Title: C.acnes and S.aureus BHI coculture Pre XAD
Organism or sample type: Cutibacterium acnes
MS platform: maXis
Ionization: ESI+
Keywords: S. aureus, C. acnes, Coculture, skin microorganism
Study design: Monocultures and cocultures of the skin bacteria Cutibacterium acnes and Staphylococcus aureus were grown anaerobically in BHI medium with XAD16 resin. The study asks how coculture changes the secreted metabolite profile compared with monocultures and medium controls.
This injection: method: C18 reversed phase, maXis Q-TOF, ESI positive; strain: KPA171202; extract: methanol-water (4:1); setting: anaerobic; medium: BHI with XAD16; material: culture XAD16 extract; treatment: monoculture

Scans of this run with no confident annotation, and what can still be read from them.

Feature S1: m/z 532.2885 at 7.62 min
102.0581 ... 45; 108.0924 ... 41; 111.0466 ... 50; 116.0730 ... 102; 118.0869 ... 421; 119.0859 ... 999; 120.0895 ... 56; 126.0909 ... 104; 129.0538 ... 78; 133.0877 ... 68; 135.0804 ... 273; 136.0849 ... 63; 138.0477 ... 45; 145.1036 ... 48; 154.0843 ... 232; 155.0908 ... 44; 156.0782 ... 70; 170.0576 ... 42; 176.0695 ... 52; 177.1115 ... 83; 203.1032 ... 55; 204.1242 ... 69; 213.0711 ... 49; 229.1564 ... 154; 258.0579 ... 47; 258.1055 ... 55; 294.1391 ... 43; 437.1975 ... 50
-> Small ions: 135.0804 C9H11O+, 126.0909 C7H12NO+, 119.0859 C9H11+. No confident formula. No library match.

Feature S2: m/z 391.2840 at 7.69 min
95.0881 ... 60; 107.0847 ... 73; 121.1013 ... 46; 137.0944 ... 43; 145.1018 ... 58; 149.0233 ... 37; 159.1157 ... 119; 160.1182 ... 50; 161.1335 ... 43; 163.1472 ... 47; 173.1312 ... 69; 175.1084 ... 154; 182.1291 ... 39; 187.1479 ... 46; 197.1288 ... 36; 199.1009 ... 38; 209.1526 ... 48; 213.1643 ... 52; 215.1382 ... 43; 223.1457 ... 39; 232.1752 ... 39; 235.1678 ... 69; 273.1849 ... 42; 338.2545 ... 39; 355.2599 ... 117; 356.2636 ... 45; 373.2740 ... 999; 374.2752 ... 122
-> [M+H]+ of C24H38O4; a weak lead is CC(CCC(=O)O)C1CCC2C3CC(=O)C4CC(O)CCC4(C)C3CCC12C or something close to it. Likely class: Steroids and steroid derivatives.
Peak formulas, by exact mass: 107.0847 C8H11+ | 121.1013 C9H13+ | 159.1157 C12H15+ | 163.1472 C12H19+ | 173.1312 C13H17+ | 187.1479 C14H19+ | 209.1526 C13H21O2+ | 235.1678 C15H23O2+ | 273.1849 C18H25O2+ | 373.2740 C24H37O3+
Ranked candidates for C24H38O4 [M+H]+: CC(CCC(=O)O)C1CCC2C3CC(=O)C4CC(O)CCC4(C)C3CCC12C: 0.26 | 3a,7k-chenodeoxy-cholic-acid, CC(CCC(=O)O)C1CCC2C3C(=O)CC4CC(O)CCC4(C)C3CCC12C: 0.06 | 3beta-Hydroxy-11-oxo-5beta-cholan-24-oic Acid, CC(CCC(=O)O)C1CCC2C3CCC4CC(O)CCC4(C)C3C(=O)CC12C: 0.04 | none of these: 0.64

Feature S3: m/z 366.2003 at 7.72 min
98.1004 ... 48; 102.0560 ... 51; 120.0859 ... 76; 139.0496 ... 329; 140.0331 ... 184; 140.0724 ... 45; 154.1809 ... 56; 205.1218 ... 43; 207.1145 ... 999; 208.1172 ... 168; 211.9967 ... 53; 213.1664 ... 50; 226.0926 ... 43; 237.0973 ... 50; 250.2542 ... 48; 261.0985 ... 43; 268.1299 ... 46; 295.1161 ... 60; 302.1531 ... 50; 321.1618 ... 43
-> Tentative composition C18H28N3O5+. A better scan would help confirm this.

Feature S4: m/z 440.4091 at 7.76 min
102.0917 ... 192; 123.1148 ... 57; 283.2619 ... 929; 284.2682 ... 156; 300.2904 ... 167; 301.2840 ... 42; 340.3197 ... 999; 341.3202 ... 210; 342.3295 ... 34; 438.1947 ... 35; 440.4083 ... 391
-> Ion C27H54NO3+, likely [M+H]+ of C27H53NO3; structure open. A better scan would help confirm this.
Peak formulas, by exact mass: 102.0917 C5H12NO+ | 283.2619 C18H35O2+ | 340.3197 C21H42NO2+ | 440.4083 C27H54NO3+ precursor
Ranked candidates for C27H53NO3 [M+H]+: CCCCCCCCCCCCCCCC(=O)OCCN1C(C)(C)CC(O)CC1(C)C (in silico): 0.18 | none of these: 0.82

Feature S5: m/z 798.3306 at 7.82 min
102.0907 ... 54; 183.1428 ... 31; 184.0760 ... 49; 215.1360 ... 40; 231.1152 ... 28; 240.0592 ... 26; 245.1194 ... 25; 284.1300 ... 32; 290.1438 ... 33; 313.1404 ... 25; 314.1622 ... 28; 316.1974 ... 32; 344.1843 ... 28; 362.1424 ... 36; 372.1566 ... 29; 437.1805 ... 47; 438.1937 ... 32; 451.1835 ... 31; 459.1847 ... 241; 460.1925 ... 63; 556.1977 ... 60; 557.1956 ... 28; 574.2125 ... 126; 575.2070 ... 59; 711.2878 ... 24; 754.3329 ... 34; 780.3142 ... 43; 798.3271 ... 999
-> Ion C35H49N7NaO13+, likely [M+Na]+ of C35H49N7O13; structure open. This ion alone may not settle the call.
Peak formulas, by exact mass: 102.0907 C5H12NO+ | 184.0760 C12H10NO+ | 215.1360 C8H20N2NaO3+ | 231.1152 C18H15+ | 314.1622 C19H21N3Na+ | 754.3329 C34H49N7NaO11+ | 780.3142 C35H47N7NaO12+ | 798.3271 C35H49N7NaO13+ precursor

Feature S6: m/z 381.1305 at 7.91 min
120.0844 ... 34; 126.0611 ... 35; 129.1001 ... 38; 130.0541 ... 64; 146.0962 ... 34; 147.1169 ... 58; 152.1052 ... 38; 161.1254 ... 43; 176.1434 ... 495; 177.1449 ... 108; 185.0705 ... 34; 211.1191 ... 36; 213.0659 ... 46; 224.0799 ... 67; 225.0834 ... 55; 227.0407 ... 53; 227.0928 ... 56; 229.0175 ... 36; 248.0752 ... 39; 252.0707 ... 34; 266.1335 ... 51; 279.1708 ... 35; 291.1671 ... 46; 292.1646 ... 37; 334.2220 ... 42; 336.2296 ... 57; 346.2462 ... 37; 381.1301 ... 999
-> Composition C20H22NaO6+; not identified further. This ion alone may not settle the call.

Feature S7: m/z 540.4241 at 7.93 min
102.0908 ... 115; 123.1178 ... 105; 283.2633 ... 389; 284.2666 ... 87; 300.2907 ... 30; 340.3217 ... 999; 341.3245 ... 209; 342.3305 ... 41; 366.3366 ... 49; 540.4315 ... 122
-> Ion C31H58NO6+, likely [M+H]+ of C31H57NO6; structure open. Likely class: Fatty Acyls.
Peak formulas, by exact mass: 102.0908 C5H12NO+ | 283.2633 C18H35O2+ | 340.3217 C21H42NO2+ | 366.3366 C23H44NO2+
Ranked candidates for C31H57NO6 [M+H]+: CCCCCCCCCCCCCCCC(=O)OCCN1C(C)(C)CC(OC(=O)CCC(=O)O)CC1(C)C (in silico): 0.23 | none of these: 0.77

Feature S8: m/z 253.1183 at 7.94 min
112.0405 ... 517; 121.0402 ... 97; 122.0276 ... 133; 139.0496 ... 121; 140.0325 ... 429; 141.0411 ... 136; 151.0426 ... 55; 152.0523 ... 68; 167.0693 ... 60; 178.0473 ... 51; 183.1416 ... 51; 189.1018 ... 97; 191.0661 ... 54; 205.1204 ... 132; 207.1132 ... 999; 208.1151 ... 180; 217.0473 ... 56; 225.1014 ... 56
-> Mass differences fit CH2O2 to 207.1132. Small ions: 139.0496 C6H7N2O2+. No confident formula. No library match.

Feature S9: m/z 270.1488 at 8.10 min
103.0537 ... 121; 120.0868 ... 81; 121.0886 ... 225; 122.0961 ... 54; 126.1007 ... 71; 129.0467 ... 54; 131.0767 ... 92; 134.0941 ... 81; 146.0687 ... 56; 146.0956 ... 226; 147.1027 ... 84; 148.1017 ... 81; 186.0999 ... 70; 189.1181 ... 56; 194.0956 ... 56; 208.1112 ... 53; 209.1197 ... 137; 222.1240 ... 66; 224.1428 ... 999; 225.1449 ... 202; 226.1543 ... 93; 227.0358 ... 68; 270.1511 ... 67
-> Ion C17H20NO2+, likely [M+H]+ of C17H19NO2; structure open. A better scan would help confirm this.
Peak formulas, by exact mass: 103.0537 C8H7+ | 121.0886 C8H11N+• | 122.0961 C8H12N+ | 146.0956 C10H12N+ | 194.0956 C14H12N+ | 208.1112 C15H14N+ | 209.1197 C15H15N+• | 224.1428 C16H18N+ | 270.1511 C17H20NO2+ precursor

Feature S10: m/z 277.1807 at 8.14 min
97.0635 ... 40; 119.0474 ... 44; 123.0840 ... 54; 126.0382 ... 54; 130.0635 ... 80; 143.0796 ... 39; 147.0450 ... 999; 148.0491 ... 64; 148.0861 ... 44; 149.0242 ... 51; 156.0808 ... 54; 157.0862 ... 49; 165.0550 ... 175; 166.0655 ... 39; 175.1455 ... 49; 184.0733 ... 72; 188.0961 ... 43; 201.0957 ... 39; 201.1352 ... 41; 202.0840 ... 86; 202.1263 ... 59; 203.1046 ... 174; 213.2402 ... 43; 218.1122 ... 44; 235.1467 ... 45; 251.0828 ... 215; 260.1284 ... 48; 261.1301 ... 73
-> Composition C17H25O3+; not identified further. A better scan would help confirm this.

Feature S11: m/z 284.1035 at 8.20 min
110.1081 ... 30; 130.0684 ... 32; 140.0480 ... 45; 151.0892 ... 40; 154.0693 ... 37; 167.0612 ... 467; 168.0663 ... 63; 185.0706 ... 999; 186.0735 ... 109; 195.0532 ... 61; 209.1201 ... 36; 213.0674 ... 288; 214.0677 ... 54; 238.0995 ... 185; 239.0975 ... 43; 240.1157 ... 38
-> Tentative composition C15H14N3O3+. A better scan would help confirm this.

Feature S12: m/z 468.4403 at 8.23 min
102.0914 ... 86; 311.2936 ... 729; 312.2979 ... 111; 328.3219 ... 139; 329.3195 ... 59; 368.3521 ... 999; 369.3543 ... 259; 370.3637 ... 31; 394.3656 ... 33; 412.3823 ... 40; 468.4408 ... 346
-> [M+H]+ of C29H57NO3; a weak lead is CCCCCCCCCCCCCCCCCC(=O)OCCN1C(C)(C)CC(O)CC1(C)C or something close to it. A better scan would help confirm this.
Peak formulas, by exact mass: 102.0914 C5H12NO+ | 311.2936 C20H39O2+ | 368.3521 C23H46NO2+ | 468.4408 C29H58NO3+ precursor
Ranked candidates for C29H57NO3 [M+H]+: CCCCCCCCCCCCCCCCCC(=O)OCCN1C(C)(C)CC(O)CC1(C)C: 0.65 | none of these: 0.35

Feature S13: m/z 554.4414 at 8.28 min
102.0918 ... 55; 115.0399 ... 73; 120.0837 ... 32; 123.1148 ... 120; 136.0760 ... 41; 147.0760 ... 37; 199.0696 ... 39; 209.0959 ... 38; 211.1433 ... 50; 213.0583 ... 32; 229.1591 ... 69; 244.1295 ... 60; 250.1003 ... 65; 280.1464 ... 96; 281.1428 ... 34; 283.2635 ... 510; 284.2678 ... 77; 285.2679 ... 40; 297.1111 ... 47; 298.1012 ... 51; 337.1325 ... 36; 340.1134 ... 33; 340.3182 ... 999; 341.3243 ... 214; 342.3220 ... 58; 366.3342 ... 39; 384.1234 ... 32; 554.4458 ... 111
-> Composition C32H60NO6+; not identified further. A better scan would help confirm this.

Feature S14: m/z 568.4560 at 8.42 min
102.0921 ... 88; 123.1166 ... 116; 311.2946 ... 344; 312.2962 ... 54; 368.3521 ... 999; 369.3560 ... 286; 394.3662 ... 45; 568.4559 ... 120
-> Ion C33H62NO6+, likely [M+H]+ of C33H61NO6; structure open.
Peak formulas, by exact mass: 123.1166 C9H15+ | 311.2946 C20H39O2+ | 368.3521 C23H46NO2+ | 394.3662 C25H48NO2+ | 568.4559 C33H62NO6+ precursor
Ranked candidates for C33H61NO6 [M+H]+: CCCCCCCCCCCCCCCCCC(=O)OCCN1C(C)(C)CC(OC(=O)CCC(=O)O)CC1(C)C (in silico): 0.21 | none of these: 0.79

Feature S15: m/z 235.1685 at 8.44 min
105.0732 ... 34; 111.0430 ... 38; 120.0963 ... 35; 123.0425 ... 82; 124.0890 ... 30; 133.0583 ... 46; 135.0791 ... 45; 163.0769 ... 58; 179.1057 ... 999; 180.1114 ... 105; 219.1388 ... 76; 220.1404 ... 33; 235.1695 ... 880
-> [M+H]+ of C15H22O2, probably 3,5-Ditert-butyl-4-hydroxybenzaldehyde, CC(C)(C)c1cc(C=O)cc(C(C)(C)C)c1O. A better scan would help confirm this.
Peak formulas, by exact mass: 179.1057 C11H15O2+ | 235.1695 C15H23O2+ precursor
Ranked candidates for C15H22O2 [M+H]+: 3,5-Ditert-butyl-4-hydroxybenzaldehyde, CC(C)(C)c1cc(C=O)cc(C(C)(C)C)c1O: 0.74 | 3,5-Di-tert-butylsalicylaldehyde, CC(C)(C)c1cc(C=O)c(O)c(C(C)(C)C)c1: 0.11 | none of these: 0.15

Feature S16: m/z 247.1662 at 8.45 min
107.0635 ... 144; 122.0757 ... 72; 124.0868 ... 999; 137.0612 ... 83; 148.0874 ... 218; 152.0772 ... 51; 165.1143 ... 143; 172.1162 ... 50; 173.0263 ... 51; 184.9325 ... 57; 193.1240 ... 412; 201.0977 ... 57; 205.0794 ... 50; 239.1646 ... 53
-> Tentative composition C12H19N6+. A better scan would help confirm this.
Peak formulas, by exact mass: 124.0868 C6H10N3+ | 148.0874 C8H10N3+

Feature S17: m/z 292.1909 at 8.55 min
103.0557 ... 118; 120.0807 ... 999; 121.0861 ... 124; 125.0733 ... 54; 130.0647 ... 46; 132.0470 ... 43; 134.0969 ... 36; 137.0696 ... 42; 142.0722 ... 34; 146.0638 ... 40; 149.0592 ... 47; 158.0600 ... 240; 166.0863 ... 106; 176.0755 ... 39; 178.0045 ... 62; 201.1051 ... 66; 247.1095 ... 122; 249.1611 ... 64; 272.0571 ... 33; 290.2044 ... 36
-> Ion C17H26NO3+, likely [M+H]+ of C17H25NO3; structure open. Likely class: Carboxylic acids and derivatives. A better scan would help confirm this.
Peak formulas, by exact mass: 120.0807 C8H10N+ | 130.0647 C9H8N+ | 149.0592 C9H9O2+ | 158.0600 C10H8NO+ | 166.0863 C9H12NO2+

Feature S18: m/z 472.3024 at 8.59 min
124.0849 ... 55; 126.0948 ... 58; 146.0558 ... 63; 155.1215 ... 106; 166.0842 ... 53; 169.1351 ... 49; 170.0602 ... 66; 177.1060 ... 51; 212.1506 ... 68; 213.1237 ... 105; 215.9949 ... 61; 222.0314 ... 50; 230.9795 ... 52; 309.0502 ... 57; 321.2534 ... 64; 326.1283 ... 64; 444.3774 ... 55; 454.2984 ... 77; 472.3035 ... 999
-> Tentative composition C26H43NNaO5+. A better scan would help confirm this.

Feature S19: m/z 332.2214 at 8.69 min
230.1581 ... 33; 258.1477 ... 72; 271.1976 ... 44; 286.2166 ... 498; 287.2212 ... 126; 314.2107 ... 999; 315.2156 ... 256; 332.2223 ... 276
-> Mass differences fit H2O to 314.2107, CH2O2 to 286.2166. Formula candidates: C20H30NO3+, score 0.92. The first would be C20H29NO3 as [M+H]+. Assuming C20H30NO3+: peaks explained: 314.2107 C20H28NO2+, 286.2166 C19H28NO+, 258.1477 C16H20NO2+. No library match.
